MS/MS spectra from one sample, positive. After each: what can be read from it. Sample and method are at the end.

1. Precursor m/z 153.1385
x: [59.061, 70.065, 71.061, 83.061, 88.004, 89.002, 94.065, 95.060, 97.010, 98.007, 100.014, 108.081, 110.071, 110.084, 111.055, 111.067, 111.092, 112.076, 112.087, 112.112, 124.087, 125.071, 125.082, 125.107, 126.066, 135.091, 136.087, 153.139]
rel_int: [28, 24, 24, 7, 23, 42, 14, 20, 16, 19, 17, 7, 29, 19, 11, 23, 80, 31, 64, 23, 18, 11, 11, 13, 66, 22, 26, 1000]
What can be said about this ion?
Best ion formula, uncertain: C9H17N2+. Eluted at 454 s.

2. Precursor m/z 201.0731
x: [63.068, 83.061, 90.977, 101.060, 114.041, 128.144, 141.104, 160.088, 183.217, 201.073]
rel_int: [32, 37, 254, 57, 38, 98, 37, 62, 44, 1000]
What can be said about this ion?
Best ion formula, uncertain: C7H14NaO5+. This scan alone may not settle the call. Eluted at 456 s.

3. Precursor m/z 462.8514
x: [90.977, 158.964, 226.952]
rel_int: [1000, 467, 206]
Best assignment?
Likely salt cluster ion: C4H8O10Cl2Na6K+. (p = 0.87). Eluted at 452 s.

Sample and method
Source given for the study: environmental samples
Mass spectrometer: Q Exactive
Preparation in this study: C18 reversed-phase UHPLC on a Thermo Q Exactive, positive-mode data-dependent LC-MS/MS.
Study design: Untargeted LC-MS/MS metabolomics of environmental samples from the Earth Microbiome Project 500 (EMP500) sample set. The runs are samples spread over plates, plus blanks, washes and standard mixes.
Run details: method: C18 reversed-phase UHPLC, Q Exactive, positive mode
Dataset: EMP 500 Metabolomics
Tags: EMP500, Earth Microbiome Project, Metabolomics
